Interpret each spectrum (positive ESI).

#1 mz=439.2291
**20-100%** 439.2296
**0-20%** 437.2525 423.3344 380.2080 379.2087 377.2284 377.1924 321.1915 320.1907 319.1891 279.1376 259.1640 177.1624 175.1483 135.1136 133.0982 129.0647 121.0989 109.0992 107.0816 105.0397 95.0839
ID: Precursor loses C2H4O2 to 379.2087, C6H12O6 to 259.1640. Formula: undetermined. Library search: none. RT 5.8 min.

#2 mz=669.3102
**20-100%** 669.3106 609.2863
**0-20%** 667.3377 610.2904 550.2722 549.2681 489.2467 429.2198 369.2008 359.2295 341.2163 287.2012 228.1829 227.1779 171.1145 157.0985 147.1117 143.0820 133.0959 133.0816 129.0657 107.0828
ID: Precursor loses C2H4O2 to 609.2863, C6H12O6 to 489.2467. Formula: undetermined. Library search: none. RT 5.8 min.

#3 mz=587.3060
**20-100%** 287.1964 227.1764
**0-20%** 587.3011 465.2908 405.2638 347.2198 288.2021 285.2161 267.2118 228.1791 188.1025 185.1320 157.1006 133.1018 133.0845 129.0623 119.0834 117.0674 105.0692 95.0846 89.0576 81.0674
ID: Best ion formula, uncertain: C29H47O12+. A better scan would help confirm this. Estimated probability 0.75. RT 5.8 min.
Assigned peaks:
  587.3011: C29H47O12+ (precursor)
  347.2198: C21H31O4+
  287.1964: C19H27O2+
  285.2161: C20H29O+
  227.1764: C17H23+
  157.1006: C12H13+
  133.0845: C6H13O3+
  119.0834: C9H11+
  117.0674: C9H9+
  105.0692: C8H9+
  95.0846: C7H11+
  89.0576: C4H9O2+

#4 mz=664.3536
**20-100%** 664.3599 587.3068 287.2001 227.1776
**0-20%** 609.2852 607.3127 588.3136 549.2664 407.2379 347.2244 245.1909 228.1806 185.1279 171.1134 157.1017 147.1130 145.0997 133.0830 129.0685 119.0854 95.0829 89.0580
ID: Best ion formula, uncertain: C31H54NO14+. This ion alone may not settle the call. Estimated probability 0.71. RT 5.8 min.
Assigned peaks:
  588.3136: C25H50NO14+ (C6H4 lost)
  549.2664: C29H41O10+ (C2H13NO4 lost)
  407.2379: C23H35O6+
  227.1776: C17H23+
  171.1134: C13H15+
  145.0997: C11H13+
  133.0830: C6H13O3+
  129.0685: C10H9+
  119.0854: C9H11+
  89.0580: C4H9O2+

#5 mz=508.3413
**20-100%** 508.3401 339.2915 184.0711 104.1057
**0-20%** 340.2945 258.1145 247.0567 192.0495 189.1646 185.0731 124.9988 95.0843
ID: Fragments with one fitting formula: 104.1057 C5H14NO+, 95.0843 C7H11+. Formula: undetermined. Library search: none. RT 5.8 min.

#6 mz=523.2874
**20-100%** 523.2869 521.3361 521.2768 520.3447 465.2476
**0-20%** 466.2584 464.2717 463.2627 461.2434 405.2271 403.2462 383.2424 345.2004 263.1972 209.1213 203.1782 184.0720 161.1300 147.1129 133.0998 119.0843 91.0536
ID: Precursor loses C2H4O2 to 463.2627. Fragments with one fitting formula: 133.0998 C10H13+, 119.0843 C9H11+, 91.0536 C7H7+. Formula: undetermined. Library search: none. RT 5.9 min.

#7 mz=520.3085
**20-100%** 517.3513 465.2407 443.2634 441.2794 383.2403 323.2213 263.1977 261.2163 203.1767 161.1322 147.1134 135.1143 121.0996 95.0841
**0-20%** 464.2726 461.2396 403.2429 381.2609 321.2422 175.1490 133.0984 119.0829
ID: Best ion formula, uncertain: C25H46NO10+. A better scan would help confirm this. Estimated probability 0.81. RT 5.9 min.
Assigned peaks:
  441.2794: C24H41O7+ (CH5NO3 lost)
  403.2429: C24H35O5+ (CH11NO5 lost)
  383.2403: C21H35O6+ (C4H11NO4 lost)
  381.2609: C22H37O5+ (C3H9NO5 lost)
  263.1977: C17H27O2+
  261.2163: C18H29O+
  203.1767: C15H23+
  135.1143: C10H15+
  133.0984: C10H13+
  121.0996: C9H13+
  119.0829: C9H11+
  95.0841: C7H11+

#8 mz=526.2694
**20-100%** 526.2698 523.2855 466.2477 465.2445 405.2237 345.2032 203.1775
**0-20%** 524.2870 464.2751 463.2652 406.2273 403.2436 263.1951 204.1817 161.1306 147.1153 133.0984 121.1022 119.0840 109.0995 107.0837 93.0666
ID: Fragments with one fitting formula: 161.1306 C12H17+, 147.1153 C11H15+, 119.0840 C9H11+. Formula: undetermined. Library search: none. RT 5.9 min.

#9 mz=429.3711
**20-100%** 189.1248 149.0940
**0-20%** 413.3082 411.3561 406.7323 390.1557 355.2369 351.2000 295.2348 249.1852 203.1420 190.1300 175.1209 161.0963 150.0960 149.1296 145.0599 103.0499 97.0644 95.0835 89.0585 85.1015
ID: Best ion formula, uncertain: C29H49O2+. Estimated probability 0.82. RT 5.9 min.
Assigned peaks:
  411.3561: C29H47O+ (H2O lost)
  203.1420: C14H19O+
  189.1248: C13H17O+
  149.1296: C11H17+
  149.0940: C10H13O+
  97.0644: C6H9O+
  95.0835: C7H11+
  85.1015: C6H13+

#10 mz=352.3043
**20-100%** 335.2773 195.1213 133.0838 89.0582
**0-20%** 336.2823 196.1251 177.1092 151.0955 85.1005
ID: Best ion formula, uncertain: C18H42NO5+. A better scan would help confirm this. Estimated probability 0.66. RT 5.9 min.
Ranked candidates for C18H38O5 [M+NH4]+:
  2-[2-[2-(2-decoxyethoxy)ethoxy]ethoxy]ethanol, CCCCCCCCCCOCCOCCOCCOCCO 0.27
  something else 0.73
Assigned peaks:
  335.2773: C18H39O5+ (NH3 lost)
  195.1213: C8H19O5+ (C10H23N lost)
  151.0955: C6H15O4+
  85.1005: C6H13+

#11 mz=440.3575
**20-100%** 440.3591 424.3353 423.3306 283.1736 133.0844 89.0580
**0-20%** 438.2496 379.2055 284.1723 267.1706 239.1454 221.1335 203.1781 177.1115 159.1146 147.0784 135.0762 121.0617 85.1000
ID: The ion is C22H50NO7+. Estimated probability 0.99. RT 6.0 min.
Assigned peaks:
  283.1736: C12H27O7+ (C10H23N lost)
  239.1454: C10H23O6+
  203.1781: C15H23+
  177.1115: C8H17O4+
  159.1146: C12H15+
  147.0784: C10H11O+
  133.0844: C6H13O3+
  89.0580: C4H9O2+
  85.1000: C6H13+

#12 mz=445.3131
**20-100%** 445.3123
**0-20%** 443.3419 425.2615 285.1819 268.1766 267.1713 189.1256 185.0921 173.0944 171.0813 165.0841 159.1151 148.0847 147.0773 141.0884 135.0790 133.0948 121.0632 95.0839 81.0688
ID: Fragments with one fitting formula: 159.1151 C12H15+, 133.0948 C5H13N2O2+, 81.0688 C6H9+. Formula: undetermined. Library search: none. RT 6.0 min.

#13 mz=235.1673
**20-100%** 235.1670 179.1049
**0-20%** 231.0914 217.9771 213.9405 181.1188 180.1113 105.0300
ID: Ion C15H23O2+, likely [M+H]+ of C15H22O2; structure open. Estimated probability 0.83. RT 6.0 min.
Assigned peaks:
  235.1670: C15H23O2+ (precursor)
  181.1188: C11H17O2+ (C4H6 lost)
  179.1049: C11H15O2+ (C4H8 lost)

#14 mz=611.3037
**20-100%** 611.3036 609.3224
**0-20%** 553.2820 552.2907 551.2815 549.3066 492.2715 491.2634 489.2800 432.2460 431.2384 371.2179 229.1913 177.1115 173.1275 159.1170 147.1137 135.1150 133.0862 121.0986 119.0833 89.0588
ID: Precursor loses C2H4O2 to 551.2815, C6H12O6 to 431.2384. Fragments with one fitting formula: 135.1150 C10H15+, 89.0588 C4H9O2+. Formula: undetermined. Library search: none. RT 6.0 min.

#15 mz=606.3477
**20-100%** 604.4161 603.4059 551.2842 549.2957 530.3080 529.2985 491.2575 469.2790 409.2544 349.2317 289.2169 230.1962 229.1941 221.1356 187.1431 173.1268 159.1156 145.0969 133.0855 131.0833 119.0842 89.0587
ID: Best ion formula, uncertain: C29H52NO12+. A better scan would help confirm this. Estimated probability 0.75. RT 6.1 min.
Assigned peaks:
  530.3080: C23H48NO12+ (C6H4 lost)
  529.2985: C27H45O10+ (C2H7NO2 lost)
  491.2575: C27H39O8+ (C2H13NO4 lost)
  409.2544: C23H37O6+ (C6H15NO6 lost)
  349.2317: C21H33O4+
  229.1941: C17H25+
  221.1356: C10H21O5+
  159.1156: C12H15+
  133.0855: C6H13O3+
  131.0833: C10H11+
  119.0842: C9H11+
  89.0587: C4H9O2+

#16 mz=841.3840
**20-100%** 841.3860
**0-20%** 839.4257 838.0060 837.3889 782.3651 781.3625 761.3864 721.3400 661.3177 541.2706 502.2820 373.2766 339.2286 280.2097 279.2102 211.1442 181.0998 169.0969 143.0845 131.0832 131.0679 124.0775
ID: Precursor loses C2H4O2 to 781.3625, C6H12O6 to 661.3177. Fragments with one fitting formula: 143.0845 C11H11+. Formula: undetermined. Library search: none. RT 6.1 min.

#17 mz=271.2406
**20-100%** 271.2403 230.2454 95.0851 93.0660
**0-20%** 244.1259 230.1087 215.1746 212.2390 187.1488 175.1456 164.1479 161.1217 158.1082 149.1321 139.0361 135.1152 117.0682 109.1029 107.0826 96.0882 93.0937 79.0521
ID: The ion is C20H31+. A better scan would help confirm this. Much of the strong signal is not assigned to this ion. RT 6.1 min.

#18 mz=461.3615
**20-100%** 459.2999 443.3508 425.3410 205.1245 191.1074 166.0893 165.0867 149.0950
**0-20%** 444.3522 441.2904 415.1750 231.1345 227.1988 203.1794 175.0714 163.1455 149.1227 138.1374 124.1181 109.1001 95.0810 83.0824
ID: The ion is C29H49O4+. A better scan would help confirm this. Much of the strong signal is not assigned to this ion. RT 6.1 min.

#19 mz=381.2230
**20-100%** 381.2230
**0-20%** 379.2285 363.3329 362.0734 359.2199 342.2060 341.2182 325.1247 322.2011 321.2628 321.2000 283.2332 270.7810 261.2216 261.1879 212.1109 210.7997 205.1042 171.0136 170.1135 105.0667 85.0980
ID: Best ion formula, uncertain: C19H34NaO6+. A better scan would help confirm this. RT 6.1 min.

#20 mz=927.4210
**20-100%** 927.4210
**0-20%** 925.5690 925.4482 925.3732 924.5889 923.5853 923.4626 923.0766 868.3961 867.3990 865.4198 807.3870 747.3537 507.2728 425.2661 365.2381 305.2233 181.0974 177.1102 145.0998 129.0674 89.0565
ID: Ion C47H68NaO17+, likely [M+Na]+ of C47H68O17; structure open. A better scan would help confirm this. Estimated probability 0.81. RT 6.2 min.
Ranked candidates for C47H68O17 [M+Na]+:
  Bryostatin, CCCC=CC=CC(=O)OC1C(=CC(=O)OC)CC2CC(C(C)O)OC(=O)CC(O)CC3CC(OC(C)=O)C(C)(C)C(O)(CC4CC(=CC(=O)OC)CC(C=CC(C)(C)C1(O)O2)O4)O3 0.39
  something else 0.61
Assigned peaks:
  927.4210: C47H68NaO17+ (precursor)
  867.3990: C45H64NaO15+ (C2H4O2 lost)
  865.4198: C46H66NaO14+ (CH2O3 lost)
  747.3537: C39H55O14+ (C8H13NaO3 lost)
  365.2381: C23H34NaO2+
  305.2233: C23H29+
  177.1102: C8H17O4+
  145.0998: C11H13+
  129.0674: C10H9+

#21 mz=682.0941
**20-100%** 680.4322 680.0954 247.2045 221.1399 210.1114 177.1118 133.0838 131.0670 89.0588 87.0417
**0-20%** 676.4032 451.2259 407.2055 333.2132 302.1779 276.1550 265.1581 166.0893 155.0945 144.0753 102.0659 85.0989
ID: Fragments with one fitting formula: 89.0588 C4H9O2+, 87.0417 C4H7O2+, 85.0989 C6H13+. Formula: undetermined. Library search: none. RT 6.2 min.

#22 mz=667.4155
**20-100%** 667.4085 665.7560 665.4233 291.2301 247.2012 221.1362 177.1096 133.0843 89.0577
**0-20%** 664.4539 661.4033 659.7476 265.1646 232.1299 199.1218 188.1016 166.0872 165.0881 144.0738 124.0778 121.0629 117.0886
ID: Fragments with one fitting formula: 144.0738 C5H10N3O2+, 89.0577 C4H9O2+. Formula: undetermined. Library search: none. RT 6.2 min.

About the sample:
Organism or sample type: Homo sapiens
Mass spectrometer: maXis
Study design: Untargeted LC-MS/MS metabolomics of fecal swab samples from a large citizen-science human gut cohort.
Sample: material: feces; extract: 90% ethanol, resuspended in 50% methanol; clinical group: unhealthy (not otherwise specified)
Dataset: AmericanGut3K dataset
